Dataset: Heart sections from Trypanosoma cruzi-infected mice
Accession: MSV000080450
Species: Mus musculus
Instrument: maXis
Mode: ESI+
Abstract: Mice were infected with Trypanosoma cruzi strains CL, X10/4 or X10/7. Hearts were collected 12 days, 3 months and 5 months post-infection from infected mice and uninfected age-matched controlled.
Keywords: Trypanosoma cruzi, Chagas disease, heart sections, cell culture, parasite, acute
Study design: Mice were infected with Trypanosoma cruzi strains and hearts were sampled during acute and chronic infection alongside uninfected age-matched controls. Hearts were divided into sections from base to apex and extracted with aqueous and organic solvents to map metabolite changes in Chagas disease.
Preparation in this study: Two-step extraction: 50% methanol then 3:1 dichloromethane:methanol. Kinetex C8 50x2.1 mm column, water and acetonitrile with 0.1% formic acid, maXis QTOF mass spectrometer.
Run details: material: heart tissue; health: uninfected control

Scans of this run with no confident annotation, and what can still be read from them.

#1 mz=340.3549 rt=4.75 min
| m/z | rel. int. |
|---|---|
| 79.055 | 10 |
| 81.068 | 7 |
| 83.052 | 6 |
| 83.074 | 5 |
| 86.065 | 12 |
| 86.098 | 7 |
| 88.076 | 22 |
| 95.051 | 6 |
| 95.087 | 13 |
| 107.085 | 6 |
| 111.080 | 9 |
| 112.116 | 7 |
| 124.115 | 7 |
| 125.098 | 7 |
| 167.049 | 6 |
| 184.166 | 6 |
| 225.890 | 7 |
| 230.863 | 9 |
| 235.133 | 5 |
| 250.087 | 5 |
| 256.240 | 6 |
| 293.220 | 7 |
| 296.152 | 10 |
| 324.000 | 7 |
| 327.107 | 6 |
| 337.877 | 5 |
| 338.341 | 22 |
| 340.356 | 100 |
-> Tentative composition C22H46NO+. A better scan would help confirm this.

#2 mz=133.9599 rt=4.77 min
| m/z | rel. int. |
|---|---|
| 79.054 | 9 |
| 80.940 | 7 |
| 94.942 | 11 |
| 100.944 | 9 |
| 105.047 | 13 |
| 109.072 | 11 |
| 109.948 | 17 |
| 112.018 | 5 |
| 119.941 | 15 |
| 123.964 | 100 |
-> Reads as inorganic or metal-containing ion. Confidence 0.80.

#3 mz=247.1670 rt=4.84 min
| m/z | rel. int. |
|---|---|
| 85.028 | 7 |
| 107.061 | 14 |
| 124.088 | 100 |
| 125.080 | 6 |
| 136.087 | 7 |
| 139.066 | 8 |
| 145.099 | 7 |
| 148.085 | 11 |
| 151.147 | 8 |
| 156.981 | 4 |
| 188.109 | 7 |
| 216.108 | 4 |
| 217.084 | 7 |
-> Composition C12H19N6+; not identified further. A better scan would help confirm this. Confidence 0.97.
Peaks: 136.087: C7H10N3+ | 124.088: C6H10N3+ | 107.061: C6H7N2+

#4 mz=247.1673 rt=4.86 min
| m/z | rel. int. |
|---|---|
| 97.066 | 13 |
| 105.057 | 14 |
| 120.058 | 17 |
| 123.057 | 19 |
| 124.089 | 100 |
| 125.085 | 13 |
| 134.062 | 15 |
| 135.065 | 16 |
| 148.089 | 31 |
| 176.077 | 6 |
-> Composition C12H19N6+; not identified further. A better scan would help confirm this. Confidence 0.97.
Peaks: 135.065: C6H7N4+ | 124.089: C6H10N3+

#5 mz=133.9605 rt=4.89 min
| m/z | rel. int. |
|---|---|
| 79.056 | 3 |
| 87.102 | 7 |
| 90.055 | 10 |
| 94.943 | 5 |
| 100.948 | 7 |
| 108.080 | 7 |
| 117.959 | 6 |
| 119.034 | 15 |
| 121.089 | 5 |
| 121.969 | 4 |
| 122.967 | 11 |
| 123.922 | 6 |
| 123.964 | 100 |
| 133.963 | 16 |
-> Reads as inorganic or metal-containing ion. Confidence 0.80.

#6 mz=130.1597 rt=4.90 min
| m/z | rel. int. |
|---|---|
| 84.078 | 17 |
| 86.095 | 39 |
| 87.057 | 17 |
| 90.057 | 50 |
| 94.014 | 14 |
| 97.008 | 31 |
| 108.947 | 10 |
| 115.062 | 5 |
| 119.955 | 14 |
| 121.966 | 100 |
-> Composition C8H20N+; not identified further. A better scan would help confirm this. Much of the strong signal is not assigned to this ion.

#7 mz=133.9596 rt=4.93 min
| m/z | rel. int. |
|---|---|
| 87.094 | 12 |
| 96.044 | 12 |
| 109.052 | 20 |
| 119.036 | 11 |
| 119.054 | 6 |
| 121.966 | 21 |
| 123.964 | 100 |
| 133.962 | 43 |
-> Reads as inorganic or metal-containing ion. Confidence 0.80.

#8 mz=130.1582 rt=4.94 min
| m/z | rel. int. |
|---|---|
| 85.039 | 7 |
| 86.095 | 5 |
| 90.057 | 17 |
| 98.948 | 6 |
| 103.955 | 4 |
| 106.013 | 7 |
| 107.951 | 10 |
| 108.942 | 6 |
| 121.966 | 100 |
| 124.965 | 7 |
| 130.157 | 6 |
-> Composition C8H20N+; not identified further. Much of the strong signal is not assigned to this ion.

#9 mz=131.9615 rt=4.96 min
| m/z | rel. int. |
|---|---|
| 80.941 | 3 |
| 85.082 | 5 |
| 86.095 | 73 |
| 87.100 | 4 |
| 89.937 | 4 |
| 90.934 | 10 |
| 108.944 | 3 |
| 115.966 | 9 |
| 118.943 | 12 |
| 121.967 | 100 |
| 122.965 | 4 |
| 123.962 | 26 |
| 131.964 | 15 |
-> Reads as inorganic or metal-containing ion. A better scan would help confirm this. Confidence 0.75.

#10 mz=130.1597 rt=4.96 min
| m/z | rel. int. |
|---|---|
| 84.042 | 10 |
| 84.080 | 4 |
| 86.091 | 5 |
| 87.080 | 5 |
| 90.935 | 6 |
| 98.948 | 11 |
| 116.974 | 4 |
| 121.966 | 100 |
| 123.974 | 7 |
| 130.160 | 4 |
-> Composition C8H20N+; not identified further. Much of the strong signal is not assigned to this ion.

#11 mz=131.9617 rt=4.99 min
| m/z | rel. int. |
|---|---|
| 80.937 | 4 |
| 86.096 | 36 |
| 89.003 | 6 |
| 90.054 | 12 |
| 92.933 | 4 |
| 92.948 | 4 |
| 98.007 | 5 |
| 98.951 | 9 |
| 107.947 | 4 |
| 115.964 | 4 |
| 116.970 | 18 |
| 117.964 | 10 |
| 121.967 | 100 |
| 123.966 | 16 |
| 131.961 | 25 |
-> Reads as inorganic or metal-containing ion. A better scan would help confirm this. Confidence 0.78.

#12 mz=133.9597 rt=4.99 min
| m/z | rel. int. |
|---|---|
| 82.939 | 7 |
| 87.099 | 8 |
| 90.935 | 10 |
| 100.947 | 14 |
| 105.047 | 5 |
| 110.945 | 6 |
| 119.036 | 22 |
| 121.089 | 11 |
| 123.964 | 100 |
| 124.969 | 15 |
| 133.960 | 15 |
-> Reads as inorganic or metal-containing ion. Confidence 0.80.

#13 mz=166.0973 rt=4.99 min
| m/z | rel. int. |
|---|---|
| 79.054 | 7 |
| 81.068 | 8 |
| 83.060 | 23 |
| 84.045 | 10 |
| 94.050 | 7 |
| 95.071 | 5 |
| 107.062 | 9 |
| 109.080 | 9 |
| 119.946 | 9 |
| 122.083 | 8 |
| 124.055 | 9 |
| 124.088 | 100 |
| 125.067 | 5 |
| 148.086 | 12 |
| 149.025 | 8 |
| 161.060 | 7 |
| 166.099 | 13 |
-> Ion C8H12N3O+, likely [M+H]+ of C8H11N3O; structure open. A better scan would help confirm this. Confidence 0.88.
Peaks: 166.099: C8H12N3O+ precursor | 148.086: C8H10N3+ (loss of H2O) | 124.088: C6H10N3+ (loss of C2H2O) | 84.045: C4H6NO+ (loss of C4H6N2) | 83.060: C4H7N2+ (loss of C4H5NO) | 79.054: C6H7+ (loss of C2H5N3O)

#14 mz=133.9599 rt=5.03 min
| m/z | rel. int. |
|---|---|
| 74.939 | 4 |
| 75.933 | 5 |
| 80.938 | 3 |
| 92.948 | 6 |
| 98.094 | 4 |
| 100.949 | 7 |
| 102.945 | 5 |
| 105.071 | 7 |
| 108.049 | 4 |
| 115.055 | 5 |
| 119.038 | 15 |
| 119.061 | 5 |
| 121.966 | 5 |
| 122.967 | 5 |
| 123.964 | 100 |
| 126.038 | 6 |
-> Reads as inorganic or metal-containing ion. Confidence 0.80.

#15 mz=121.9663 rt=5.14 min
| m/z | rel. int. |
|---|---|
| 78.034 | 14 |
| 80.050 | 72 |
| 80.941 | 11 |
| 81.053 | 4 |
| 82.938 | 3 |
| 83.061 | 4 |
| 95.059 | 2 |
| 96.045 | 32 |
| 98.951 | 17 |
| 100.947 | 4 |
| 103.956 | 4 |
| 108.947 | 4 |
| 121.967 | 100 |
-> Reads as inorganic or metal-containing ion. A better scan would help confirm this. Confidence 0.78.

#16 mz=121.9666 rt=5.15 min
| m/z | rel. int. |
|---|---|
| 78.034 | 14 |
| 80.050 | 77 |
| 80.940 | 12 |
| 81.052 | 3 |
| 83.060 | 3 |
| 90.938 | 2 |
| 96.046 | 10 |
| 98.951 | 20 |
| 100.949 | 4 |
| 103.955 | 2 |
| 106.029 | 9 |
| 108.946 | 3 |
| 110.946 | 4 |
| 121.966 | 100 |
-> Reads as inorganic or metal-containing ion. A better scan would help confirm this. Confidence 0.78.

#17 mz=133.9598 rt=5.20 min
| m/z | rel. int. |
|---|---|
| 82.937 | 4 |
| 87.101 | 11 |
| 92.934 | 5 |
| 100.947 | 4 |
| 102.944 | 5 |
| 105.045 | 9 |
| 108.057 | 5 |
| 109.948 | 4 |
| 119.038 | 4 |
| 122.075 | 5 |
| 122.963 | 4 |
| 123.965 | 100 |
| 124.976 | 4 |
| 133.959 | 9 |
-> Reads as inorganic or metal-containing ion. Confidence 0.80.

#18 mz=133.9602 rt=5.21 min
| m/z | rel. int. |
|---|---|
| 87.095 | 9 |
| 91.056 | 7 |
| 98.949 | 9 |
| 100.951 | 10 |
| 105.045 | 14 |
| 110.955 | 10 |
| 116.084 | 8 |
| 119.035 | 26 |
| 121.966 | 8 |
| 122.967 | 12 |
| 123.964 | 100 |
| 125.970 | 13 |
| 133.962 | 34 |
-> Reads as inorganic or metal-containing ion. Confidence 0.80.

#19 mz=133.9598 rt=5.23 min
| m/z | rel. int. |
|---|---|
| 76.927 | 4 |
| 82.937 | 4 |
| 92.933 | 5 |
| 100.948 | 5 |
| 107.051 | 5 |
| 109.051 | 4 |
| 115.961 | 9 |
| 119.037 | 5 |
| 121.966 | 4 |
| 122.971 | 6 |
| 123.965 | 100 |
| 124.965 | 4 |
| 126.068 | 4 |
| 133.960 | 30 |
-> Reads as inorganic or metal-containing ion. Confidence 0.80.
